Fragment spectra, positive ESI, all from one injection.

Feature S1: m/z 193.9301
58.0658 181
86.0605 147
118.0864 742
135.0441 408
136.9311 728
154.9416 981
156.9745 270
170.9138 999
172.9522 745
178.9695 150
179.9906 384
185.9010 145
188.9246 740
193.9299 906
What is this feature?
Likely iron adduct ion: FeC3H5NO3Cl+. A better scan would help confirm this. (p = 0.80). Elutes at 0.4 min.

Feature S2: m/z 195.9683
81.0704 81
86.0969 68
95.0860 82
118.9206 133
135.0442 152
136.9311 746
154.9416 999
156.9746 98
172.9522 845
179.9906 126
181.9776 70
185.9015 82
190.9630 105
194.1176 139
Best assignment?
Likely metal adduct ion. (p = 0.55). Elutes at 0.4 min.

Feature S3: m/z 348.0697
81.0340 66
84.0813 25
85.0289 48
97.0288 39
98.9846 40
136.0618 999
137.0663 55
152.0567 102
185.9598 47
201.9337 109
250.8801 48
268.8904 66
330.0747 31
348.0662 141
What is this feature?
[M+H]+ of C10H14N5O7P; probably 3'-AMP, Nc1ncnc2c1ncn2C1OC(CO)C(OP(=O)(O)O)C1O or a near isomer. (p = 0.87). Elutes at 0.4 min.
Peak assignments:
  81.0340 C5H5O+
  85.0289 C4H5O2+
Possible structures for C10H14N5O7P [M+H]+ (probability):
  2'-Adenylic acid, Nc1ncnc2c1ncn2C1OC(CO)C(O)C1OP(=O)(O)O, p=30%
  3'-AMP, Nc1ncnc2c1ncn2C1OC(CO)C(OP(=O)(O)O)C1O, p=20%
  adenosine 5'-monophosphate, Nc1ncnc2c1ncn2C1OC(COP(=O)(O)O)C(O)C1O, p=15%
  Nc1ncnc2c1ncn2C1OC(CO)C2OP(O)(O)(O)OC21, p=3%
  Nc1ncnc2c1ncn2C1OC(CO)C(O)(P(=O)(O)O)C1O, p=3%
  something else, p=29%

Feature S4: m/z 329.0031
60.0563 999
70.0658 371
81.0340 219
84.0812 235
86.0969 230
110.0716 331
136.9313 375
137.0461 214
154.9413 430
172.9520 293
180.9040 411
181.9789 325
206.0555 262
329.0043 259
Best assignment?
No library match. Formula: undetermined. Low-mass fragments fit 137.0461 C5H5N4O+, 110.0716 C5H8N3+, 86.0969 C5H12N+, 84.0812 C5H10N+, 81.0340 C5H5O+, 70.0658 C4H8N+. Elutes at 0.4 min.

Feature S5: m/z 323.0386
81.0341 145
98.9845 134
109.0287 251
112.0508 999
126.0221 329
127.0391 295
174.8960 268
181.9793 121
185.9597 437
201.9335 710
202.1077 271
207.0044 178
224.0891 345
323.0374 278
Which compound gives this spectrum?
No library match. Formula: undetermined. Low-mass fragments fit 112.0508 C4H6N3O+, 109.0287 C6H5O2+, 81.0341 C5H5O+. Elutes at 0.4 min.

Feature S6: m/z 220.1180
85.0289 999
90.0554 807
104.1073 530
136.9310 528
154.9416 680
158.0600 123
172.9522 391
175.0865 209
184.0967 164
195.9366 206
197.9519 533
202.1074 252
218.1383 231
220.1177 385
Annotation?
[M+H]+ of C9H17NO5; best candidate, uncertain: pantothenic acid, CC(C)(CO)C(O)C(=O)NCCC(=O)O. (p = 0.65). Elutes at 0.4 min.
Peak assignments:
  85.0289 C4H5O2+
  90.0554 C3H8NO2+
  104.1073 C5H14NO+
  184.0967 C9H14NO3+
  202.1074 C9H16NO4+
  220.1177 C9H18NO5+ precursor
Possible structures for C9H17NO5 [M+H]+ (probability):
  pantothenic acid, CC(C)(CO)C(O)C(=O)NCCC(=O)O, p=65%
  CC(C)(CO)C(O)C(=O)OCCC(N)=O, p=8%
  3-[(2,4-dihydroxy-4-methylpentanoyl)amino]propanoic acid, CC(C)(O)CC(O)C(=O)NCCC(=O)O, p=6%
  3-[(3,5-dihydroxy-3-methylpentanoyl)amino]propanoic acid, CC(O)(CCO)CC(=O)NCCC(=O)O, p=4%
  something else, p=17%

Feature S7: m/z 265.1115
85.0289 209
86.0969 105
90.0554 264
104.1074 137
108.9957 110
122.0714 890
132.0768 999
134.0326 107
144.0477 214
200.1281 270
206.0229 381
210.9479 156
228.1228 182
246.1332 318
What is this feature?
Ion formula C12H17N4OS+; adduct and structure open. Much of the strong signal is not assigned to this ion. Elutes at 0.4 min.

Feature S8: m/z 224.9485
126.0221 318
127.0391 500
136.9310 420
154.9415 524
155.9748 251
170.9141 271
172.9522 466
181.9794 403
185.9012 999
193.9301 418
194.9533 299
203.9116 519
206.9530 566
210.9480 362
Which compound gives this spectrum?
Likely inorganic or metal-containing ion. (p = 0.80). Elutes at 0.4 min.

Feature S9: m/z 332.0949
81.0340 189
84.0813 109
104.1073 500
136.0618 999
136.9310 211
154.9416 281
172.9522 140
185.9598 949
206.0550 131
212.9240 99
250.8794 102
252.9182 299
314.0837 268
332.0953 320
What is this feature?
Ion formula probably C11H19NNaO9+. A better scan would help confirm this. Elutes at 0.4 min.

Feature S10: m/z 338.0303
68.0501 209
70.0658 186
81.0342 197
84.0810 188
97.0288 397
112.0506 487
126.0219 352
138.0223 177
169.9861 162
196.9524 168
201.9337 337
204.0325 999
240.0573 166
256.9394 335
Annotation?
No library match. Ranked ion formulas (unconfirmed): C9H14N3O7P2+ 0.11. Low-mass fragments fit 112.0506 C4H6N3O+, 97.0288 C5H5O2+, 84.0810 C5H10N+, 81.0342 C5H5O+, 70.0658 C4H8N+, 68.0501 C4H6N+. Elutes at 0.4 min.

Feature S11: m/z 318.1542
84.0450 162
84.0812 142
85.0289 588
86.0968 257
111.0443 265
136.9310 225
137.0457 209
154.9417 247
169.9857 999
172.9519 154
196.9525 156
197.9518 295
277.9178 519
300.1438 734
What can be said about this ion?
Ion formula probably C14H24NO7+. (p = 0.69). Elutes at 0.4 min.
Peak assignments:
  84.0450 C4H6NO+
  84.0812 C5H10N+
  85.0289 C4H5O2+
  86.0968 C5H12N+
  111.0443 C6H7O2+
  137.0457 C4H9O5+
  300.1438 C14H22NO6+

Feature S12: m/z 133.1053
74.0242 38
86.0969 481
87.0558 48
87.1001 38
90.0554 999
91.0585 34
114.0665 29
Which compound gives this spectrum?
C6H14NO2+; most likely C6H13NO2 as [M+H]+. No structure assigned. What was isolated is the M+1 isotope of that ion. (p = 0.90). Elutes at 0.4 min.

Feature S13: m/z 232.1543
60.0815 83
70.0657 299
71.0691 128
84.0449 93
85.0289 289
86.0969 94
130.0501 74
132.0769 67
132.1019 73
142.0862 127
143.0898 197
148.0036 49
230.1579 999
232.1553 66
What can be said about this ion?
Ion formula C11H22NO4+; adduct and structure open. A better scan would help confirm this. Much of the strong signal is not assigned to this ion. Elutes at 0.4 min.

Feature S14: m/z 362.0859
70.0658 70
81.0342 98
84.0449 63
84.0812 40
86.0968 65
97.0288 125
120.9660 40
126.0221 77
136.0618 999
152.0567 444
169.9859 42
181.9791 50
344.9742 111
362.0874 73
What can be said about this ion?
C11H17N5O7P+; most likely C11H16N5O7P as [M+H]+. No structure assigned. (p = 0.95). Elutes at 0.4 min.
Peak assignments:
  70.0658 C4H8N+
  81.0342 C5H5O+
  84.0449 C4H6NO+
  84.0812 C5H10N+
  86.0968 C5H12N+
  97.0288 C5H5O2+
  362.0874 C11H17N5O7P+ precursor
Possible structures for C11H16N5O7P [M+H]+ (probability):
  COP(=O)(O)OCC1OC(n2cnc3c(N)ncnc32)C(O)C1O, p=30%
  COP(=O)(O)OC1C(CO)OC(n2cnc3c(N)ncnc32)C1O, p=4%
  something else, p=66%

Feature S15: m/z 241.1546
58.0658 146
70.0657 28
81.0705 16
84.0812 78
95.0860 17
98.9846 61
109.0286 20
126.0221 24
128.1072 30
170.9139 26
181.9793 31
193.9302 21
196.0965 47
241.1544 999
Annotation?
Ion formula probably C12H21N2O3+. A better scan would help confirm this. (p = 0.83). Elutes at 0.5 min.
Peak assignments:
  58.0658 C3H8N+
  70.0657 C4H8N+
  81.0705 C6H9+
  84.0812 C5H10N+
  95.0860 C7H11+
  109.0286 C6H5O2+
  128.1072 C7H14NO+
  196.0965 C10H14NO3+
  241.1544 C12H21N2O3+ precursor

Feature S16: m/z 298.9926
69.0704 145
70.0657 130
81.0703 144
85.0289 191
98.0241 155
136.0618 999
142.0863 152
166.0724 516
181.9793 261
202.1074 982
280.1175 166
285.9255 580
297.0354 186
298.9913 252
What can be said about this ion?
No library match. Formula: undetermined. Low-mass fragments fit 98.0241 C4H4NO2+, 85.0289 C4H5O2+, 81.0703 C6H9+, 70.0657 C4H8N+, 69.0704 C5H9+. Elutes at 0.5 min.

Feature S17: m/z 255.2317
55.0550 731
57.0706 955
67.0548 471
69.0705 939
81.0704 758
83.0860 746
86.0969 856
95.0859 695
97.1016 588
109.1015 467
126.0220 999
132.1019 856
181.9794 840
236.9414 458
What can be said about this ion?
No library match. Formula: undetermined. Low-mass fragments fit 109.1015 C8H13+, 97.1016 C7H13+, 95.0859 C7H11+, 83.0860 C6H11+, 81.0704 C6H9+, 69.0705 C5H9+, 67.0548 C5H7+, 57.0706 C4H9+, 55.0550 C4H7+. Elutes at 0.5 min.

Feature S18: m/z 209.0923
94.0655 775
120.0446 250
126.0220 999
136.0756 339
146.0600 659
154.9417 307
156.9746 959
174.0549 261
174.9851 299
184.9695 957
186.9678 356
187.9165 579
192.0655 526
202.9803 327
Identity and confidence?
Likely Kynurenine, Nc1ccccc1C(=O)CC(N)C(=O)O (C10H12N2O3, [M+H]+). Much of the strong signal is not assigned to this ion. Elutes at 0.5 min.

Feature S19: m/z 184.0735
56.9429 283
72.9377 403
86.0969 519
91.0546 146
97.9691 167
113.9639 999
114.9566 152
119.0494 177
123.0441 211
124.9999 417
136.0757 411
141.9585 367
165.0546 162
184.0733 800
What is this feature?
Ion formula C5H15NO4P+; adduct and structure open. Much of the strong signal is not assigned to this ion. Elutes at 0.5 min.

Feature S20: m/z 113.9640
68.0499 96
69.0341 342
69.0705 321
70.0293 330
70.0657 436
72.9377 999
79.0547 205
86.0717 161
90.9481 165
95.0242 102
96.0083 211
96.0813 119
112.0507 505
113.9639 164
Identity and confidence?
Likely iron adduct ion: FeC2H4NO+. A better scan would help confirm this. (p = 0.95). Elutes at 0.5 min.

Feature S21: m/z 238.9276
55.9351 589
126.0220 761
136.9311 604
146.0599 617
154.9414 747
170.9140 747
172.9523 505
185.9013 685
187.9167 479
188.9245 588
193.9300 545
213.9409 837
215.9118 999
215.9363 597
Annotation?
Likely inorganic or metal-containing ion. A better scan would help confirm this. (p = 0.78). Elutes at 0.5 min.

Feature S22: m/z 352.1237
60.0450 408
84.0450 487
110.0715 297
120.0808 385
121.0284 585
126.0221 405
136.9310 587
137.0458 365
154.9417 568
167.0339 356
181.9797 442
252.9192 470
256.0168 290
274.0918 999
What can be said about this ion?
C13H22NO10+; most likely C13H21NO10 as [M+H]+. No structure assigned. (p = 0.82). Elutes at 0.5 min.
Peak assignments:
  60.0450 C2H6NO+
  84.0450 C4H6NO+
  120.0808 C8H10N+
  121.0284 C7H5O2+
  137.0458 C4H9O5+
  167.0339 C8H7O4+
  274.0918 C11H16NO7+
Possible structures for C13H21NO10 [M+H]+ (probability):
  N-Acetyl-9-O-acetylneuraminic acid, CC(=O)NC1C(O)CC(O)(C(=O)O)OC1C(O)C(O)COC(C)=O, p=23%
  7-O-Acetyl-N-acetylneuraminic acid, CC(=O)NC1C(O)CC(O)(C(=O)O)OC1C(OC(C)=O)C(O)CO, p=6%
  CC(=O)NC1C(OC(C)=O)CC(O)(C(=O)O)OC1C(O)C(O)CO, p=5%
  something else, p=66%

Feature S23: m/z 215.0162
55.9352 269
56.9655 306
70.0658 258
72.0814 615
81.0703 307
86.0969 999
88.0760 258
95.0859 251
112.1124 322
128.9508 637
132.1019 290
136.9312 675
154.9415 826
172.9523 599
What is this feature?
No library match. Formula: undetermined. Elutes at 0.5 min.

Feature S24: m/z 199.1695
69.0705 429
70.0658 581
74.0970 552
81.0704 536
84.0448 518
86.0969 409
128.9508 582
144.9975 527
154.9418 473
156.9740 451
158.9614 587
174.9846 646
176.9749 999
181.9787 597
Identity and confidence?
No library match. Formula: undetermined. Low-mass fragments fit 81.0704 C6H9+, 69.0705 C5H9+. Elutes at 0.5 min.

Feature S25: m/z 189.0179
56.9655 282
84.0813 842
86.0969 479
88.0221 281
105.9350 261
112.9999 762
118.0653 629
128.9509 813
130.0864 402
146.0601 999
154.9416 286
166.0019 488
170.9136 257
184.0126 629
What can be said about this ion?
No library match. Formula: undetermined. Elutes at 0.5 min.

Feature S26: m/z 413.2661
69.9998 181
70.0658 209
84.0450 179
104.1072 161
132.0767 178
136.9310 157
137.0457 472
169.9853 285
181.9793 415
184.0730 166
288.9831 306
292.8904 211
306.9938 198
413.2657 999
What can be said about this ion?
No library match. Formula: undetermined. Low-mass fragments fit 104.1072 C5H14NO+, 84.0450 C4H6NO+, 70.0658 C4H8N+. Elutes at 0.5 min.

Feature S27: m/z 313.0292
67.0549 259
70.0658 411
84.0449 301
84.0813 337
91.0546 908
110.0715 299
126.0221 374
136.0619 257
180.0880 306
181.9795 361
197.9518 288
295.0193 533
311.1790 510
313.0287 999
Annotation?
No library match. Formula: undetermined. Neutral losses: H2O to 295.0193. Low-mass fragments fit 110.0715 C5H8N3+, 91.0546 C7H7+, 84.0813 C5H10N+, 84.0449 C4H6NO+, 70.0658 C4H8N+, 67.0549 C5H7+. Elutes at 0.5 min.

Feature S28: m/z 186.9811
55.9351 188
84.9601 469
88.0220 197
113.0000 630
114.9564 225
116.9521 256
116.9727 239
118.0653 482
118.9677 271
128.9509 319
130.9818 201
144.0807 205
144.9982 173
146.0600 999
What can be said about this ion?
Likely inorganic or metal-containing ion. A better scan would help confirm this. (p = 0.78). Elutes at 0.5 min.

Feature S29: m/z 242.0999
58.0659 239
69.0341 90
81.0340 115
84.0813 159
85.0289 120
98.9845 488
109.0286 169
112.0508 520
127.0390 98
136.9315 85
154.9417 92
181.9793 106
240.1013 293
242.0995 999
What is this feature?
Ion formula probably C9H17NNaO5+. A better scan would help confirm this. (p = 0.67). Elutes at 0.5 min.
Peak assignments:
  58.0659 C3H8N+
  69.0341 C4H5O+
  81.0340 C5H5O+
  84.0813 C5H10N+
  85.0289 C4H5O2+
  109.0286 C6H5O2+
  127.0390 C6H7O3+
  242.0995 C9H17NNaO5+ precursor
Possible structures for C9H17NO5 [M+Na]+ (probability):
  pantothenic acid, CC(C)(CO)C(O)C(=O)NCCC(=O)O, p=11%
  something else, p=89%

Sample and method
Source: Mus musculus
MS platform: Q Exactive
Material: heart slices
Method: C8 column, positive mode, Q Exactive
Latitude and longitude as deposited: 35.19 N, 97.44 W
Extract: aqueous only, no organic extraction
Dataset: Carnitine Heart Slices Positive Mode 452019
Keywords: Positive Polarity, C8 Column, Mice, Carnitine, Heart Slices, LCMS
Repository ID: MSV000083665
